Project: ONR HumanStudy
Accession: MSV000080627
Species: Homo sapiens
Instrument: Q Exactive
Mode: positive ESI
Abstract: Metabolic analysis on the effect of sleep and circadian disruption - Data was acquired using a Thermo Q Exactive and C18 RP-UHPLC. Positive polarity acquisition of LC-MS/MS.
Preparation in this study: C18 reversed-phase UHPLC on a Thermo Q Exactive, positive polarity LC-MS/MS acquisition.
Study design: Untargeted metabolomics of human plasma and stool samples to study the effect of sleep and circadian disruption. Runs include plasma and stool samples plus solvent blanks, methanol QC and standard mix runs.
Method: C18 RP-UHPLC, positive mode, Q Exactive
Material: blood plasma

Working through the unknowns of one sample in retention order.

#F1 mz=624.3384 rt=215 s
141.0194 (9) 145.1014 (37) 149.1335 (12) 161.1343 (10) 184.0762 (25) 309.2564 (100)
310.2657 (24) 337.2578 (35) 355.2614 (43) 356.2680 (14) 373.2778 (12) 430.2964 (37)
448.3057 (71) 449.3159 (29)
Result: Likely formula C32H49NO11 ([M+H]+, ion C32H50NO11+). Likely class: Steroids and steroid derivatives.
Peak formulas, by exact mass: 145.1014 = C11H13+ | 149.1335 = C11H17+ | 184.0762 = C12H10NO+ | 309.2564 = C23H33+ | 310.2657 = C23H34+• | 337.2578 = C17H37O6+ | 355.2614 = C24H35O2+ | 430.2964 = C26H40NO4+ | 448.3057 = C26H42NO5+ | 449.3159 = C26H43NO5+•

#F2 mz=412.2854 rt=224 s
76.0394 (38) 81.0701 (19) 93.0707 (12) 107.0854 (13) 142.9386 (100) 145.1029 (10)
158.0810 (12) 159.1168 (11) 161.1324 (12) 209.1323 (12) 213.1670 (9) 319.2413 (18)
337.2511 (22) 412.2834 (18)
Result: Tentative composition C26H38NO3+.
Peak formulas, by exact mass: 76.0394 = C2H6NO2+ | 81.0701 = C6H9+ | 93.0707 = C7H9+ | 107.0854 = C8H11+ | 158.0810 = C7H12NO3+ | 159.1168 = C12H15+ | 161.1324 = C12H17+ | 209.1323 = C16H17+ | 319.2413 = C24H31+ | 337.2511 = C24H33O+ | 412.2834 = C26H38NO3+ (precursor)

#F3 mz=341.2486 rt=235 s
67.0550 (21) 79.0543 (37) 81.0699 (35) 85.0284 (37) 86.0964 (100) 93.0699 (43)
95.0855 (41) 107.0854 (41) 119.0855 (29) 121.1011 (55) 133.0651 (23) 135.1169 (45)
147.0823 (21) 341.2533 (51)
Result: Fragments with one fitting formula: 135.1169 C10H15+, 121.1011 C9H13+, 119.0855 C9H11+, 107.0854 C8H11+, 95.0855 C7H11+, 93.0699 C7H9+, 86.0964 C5H12N+, 85.0284 C4H5O2+, 81.0699 C6H9+, 79.0543 C6H7+, 67.0550 C5H7+. Commonly read as 86.0964 (leucine or isoleucine immonium), though other structures fit. No formula scored well. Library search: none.

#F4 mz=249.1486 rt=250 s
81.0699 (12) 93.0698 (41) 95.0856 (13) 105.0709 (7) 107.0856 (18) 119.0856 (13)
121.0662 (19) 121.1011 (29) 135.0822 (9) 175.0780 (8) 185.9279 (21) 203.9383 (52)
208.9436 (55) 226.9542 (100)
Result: Ion formula C15H21O3+; adduct and structure open. A better scan would help confirm this. Some main peaks are unassigned, so the spectrum may be mixed.

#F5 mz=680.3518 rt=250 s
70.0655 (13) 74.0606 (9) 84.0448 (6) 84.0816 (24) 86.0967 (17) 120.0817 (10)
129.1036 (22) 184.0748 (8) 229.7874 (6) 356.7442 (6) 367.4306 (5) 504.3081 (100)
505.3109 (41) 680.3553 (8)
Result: Fragments with one fitting formula: 120.0817 C8H10N+, 86.0967 C5H12N+, 84.0816 C5H10N+, 84.0448 C4H6NO+, 74.0606 C3H8NO+, 70.0655 C4H8N+. Commonly read as 84.0816 (lysine or pipecolate immonium), though other structures fit. No formula scored well. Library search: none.

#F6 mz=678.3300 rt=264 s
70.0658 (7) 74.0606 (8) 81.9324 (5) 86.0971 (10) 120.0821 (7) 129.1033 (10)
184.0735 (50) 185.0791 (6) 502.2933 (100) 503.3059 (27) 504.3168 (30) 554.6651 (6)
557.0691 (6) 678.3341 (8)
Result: Fragments with one fitting formula: 129.1033 C6H13N2O+, 86.0971 C5H12N+, 74.0606 C3H8NO+, 70.0658 C4H8N+. No formula scored well. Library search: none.

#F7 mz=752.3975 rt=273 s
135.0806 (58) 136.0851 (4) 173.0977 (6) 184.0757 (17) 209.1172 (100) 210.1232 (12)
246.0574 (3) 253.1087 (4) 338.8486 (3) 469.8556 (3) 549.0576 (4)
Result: Likely formula C42H54O11 ([M+NH4]+, ion C42H58NO11+).
Ranked candidates for C42H54O11 [M+NH4]+: CC(C)(c1ccc(OCC(O)CO)cc1)c1ccc(OCC(O)COCC(O)COc2ccc(C(C)(C)c3ccc(OCC(O)CO)cc3)cc2)cc1 (in silico) 0.15 | CC(C)(c1ccc(OCC(O)CO)cc1)c1ccc(OCC(O)COC(CO)COc2ccc(C(C)(C)c3ccc(OCC(O)CO)cc3)cc2)cc1 0.07 | none of these 0.78
Peak formulas, by exact mass: 135.0806 = C9H11O+ | 184.0757 = C12H10NO+ | 209.1172 = C12H17O3+ | 253.1087 = C13H17O5+

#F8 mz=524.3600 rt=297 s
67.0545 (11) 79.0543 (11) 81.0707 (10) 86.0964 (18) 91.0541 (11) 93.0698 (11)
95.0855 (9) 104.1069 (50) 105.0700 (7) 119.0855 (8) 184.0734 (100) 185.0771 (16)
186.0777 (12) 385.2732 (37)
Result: Fragments with one fitting formula: 119.0855 C9H11+, 105.0700 C8H9+, 104.1069 C5H14NO+, 95.0855 C7H11+, 93.0698 C7H9+, 91.0541 C7H7+, 86.0964 C5H12N+, 81.0707 C6H9+, 79.0543 C6H7+, 67.0545 C5H7+. Commonly read as 104.1069 (choline), though other structures fit. No formula scored well. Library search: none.

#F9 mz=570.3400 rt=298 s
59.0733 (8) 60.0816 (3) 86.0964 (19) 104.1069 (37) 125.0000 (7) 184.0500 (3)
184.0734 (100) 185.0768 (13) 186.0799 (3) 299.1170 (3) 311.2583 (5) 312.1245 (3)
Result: Fragments with one fitting formula: 104.1069 C5H14NO+, 86.0964 C5H12N+. Commonly read as 104.1069 (choline), though other structures fit. No formula scored well. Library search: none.

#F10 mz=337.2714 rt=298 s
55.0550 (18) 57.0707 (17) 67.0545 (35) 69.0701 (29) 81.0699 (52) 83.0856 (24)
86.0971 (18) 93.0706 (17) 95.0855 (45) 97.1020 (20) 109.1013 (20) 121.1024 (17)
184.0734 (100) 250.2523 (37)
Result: Fragments with one fitting formula: 109.1013 C8H13+, 97.1020 C7H13+, 95.0855 C7H11+, 93.0706 C7H9+, 86.0971 C5H12N+, 83.0856 C6H11+, 81.0699 C6H9+, 69.0701 C5H9+, 67.0545 C5H7+, 57.0707 C4H9+, 55.0550 C4H7+. No formula scored well. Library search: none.

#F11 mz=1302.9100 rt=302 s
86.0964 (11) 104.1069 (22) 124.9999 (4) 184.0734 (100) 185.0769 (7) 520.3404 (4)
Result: Fragments with one fitting formula: 104.1069 C5H14NO+, 86.0964 C5H12N+. Commonly read as 104.1069 (choline), though other structures fit. No formula scored well. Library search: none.

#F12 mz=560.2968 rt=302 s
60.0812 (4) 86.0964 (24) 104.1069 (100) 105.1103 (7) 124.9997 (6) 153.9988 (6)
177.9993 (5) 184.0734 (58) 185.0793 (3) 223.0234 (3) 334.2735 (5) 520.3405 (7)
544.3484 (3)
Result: Fragments with one fitting formula: 104.1069 C5H14NO+, 86.0964 C5H12N+. Commonly read as 104.1069 (choline), though other structures fit. No formula scored well. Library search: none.

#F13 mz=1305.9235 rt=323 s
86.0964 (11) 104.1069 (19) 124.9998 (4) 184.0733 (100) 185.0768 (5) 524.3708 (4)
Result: Fragments with one fitting formula: 104.1069 C5H14NO+, 86.0964 C5H12N+. Commonly read as 104.1069 (choline), though other structures fit. No formula scored well. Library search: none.

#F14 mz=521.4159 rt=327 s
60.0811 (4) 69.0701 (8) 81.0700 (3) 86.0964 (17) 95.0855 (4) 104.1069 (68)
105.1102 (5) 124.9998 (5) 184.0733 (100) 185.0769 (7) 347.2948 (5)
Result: Fragments with one fitting formula: 104.1069 C5H14NO+, 86.0964 C5H12N+, 69.0701 C5H9+. Commonly read as 104.1069 (choline), though other structures fit. No formula scored well. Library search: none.

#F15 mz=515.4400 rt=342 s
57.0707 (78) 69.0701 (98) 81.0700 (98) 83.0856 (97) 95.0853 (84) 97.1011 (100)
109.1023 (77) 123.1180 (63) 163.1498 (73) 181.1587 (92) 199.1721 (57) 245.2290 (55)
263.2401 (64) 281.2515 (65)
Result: Fragments with one fitting formula: 123.1180 C9H15+, 109.1023 C8H13+, 97.1011 C7H13+, 95.0853 C7H11+, 83.0856 C6H11+, 81.0700 C6H9+, 69.0701 C5H9+, 57.0707 C4H9+. No formula scored well. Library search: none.

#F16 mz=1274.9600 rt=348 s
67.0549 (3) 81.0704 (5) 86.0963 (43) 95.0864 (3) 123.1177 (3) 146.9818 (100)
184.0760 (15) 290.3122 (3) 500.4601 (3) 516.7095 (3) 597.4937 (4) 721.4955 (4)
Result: Fragments with one fitting formula: 86.0963 C5H12N+, 81.0704 C6H9+. No formula scored well. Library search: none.

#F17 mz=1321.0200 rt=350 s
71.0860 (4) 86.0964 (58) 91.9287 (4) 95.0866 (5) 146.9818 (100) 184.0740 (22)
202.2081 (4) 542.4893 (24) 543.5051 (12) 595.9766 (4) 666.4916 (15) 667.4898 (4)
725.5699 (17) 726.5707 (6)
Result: Fragments with one fitting formula: 95.0866 C7H11+, 86.0964 C5H12N+. No formula scored well. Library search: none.

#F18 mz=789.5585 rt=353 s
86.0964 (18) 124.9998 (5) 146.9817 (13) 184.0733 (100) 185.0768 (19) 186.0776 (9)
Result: Tentative composition C44H80NNaO7P+. Likely class: Glycerophospholipids. What was isolated is the M+1 isotope of that ion.

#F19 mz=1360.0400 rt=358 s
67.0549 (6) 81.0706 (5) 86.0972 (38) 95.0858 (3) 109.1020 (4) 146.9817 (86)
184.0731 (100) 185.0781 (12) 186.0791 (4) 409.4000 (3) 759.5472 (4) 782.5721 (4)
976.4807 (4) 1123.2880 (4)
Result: Fragments with one fitting formula: 86.0972 C5H12N+, 67.0549 C5H7+. No formula scored well. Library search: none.

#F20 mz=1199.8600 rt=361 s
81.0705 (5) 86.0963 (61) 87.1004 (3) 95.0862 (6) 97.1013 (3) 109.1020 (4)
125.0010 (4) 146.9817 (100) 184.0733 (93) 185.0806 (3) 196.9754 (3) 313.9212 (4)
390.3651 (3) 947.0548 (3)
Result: Fragments with one fitting formula: 95.0862 C7H11+, 86.0963 C5H12N+, 81.0705 C6H9+. No formula scored well. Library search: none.

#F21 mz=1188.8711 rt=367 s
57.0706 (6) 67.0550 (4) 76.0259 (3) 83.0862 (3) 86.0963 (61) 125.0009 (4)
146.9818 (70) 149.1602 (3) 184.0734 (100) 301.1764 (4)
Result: Fragments with one fitting formula: 86.0963 C5H12N+, 57.0706 C4H9+. No formula scored well. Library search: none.

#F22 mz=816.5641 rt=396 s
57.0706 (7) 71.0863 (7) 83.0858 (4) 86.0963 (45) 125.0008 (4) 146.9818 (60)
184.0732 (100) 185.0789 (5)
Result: Fragments with one fitting formula: 86.0963 C5H12N+, 71.0863 C5H11+, 57.0706 C4H9+. No formula scored well. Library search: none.

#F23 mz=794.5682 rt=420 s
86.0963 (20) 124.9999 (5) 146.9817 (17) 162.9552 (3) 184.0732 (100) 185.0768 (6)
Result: Tentative composition C45H81NO8P+.
Peak formulas, by exact mass: 86.0963 = C5H12N+ | 124.9999 = C2H6O4P+ | 184.0732 = C5H15NO4P+

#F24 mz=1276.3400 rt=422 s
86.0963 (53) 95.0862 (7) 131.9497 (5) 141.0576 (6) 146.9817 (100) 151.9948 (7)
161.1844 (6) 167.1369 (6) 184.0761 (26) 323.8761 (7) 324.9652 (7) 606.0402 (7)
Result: Fragments with one fitting formula: 95.0862 C7H11+, 86.0963 C5H12N+. No formula scored well. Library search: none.

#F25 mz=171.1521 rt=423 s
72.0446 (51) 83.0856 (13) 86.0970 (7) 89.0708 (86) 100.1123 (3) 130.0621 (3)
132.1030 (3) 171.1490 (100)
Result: No formula scored well. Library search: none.

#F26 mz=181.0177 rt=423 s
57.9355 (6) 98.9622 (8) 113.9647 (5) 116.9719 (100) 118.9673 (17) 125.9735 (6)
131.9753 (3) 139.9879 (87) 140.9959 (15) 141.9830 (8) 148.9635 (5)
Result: Reads as inorganic or metal-containing ion.

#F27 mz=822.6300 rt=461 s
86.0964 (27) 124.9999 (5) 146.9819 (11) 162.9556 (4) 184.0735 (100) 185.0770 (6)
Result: Probably PC O-40:5, C48H88NO7P, as [M+H]+.
Peak formulas, by exact mass: 86.0964 = C5H12N+ | 124.9999 = C2H6O4P+ | 184.0735 = C5H15NO4P+

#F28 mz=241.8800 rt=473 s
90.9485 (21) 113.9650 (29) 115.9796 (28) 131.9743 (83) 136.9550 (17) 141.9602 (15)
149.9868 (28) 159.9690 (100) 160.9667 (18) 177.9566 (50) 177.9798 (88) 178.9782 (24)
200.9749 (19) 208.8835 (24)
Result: Reads as inorganic or metal-containing ion.

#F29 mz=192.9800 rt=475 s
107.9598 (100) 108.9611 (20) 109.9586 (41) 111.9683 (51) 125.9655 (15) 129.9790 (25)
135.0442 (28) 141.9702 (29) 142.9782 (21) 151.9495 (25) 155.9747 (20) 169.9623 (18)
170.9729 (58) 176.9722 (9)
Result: Reads as inorganic or metal-containing ion.
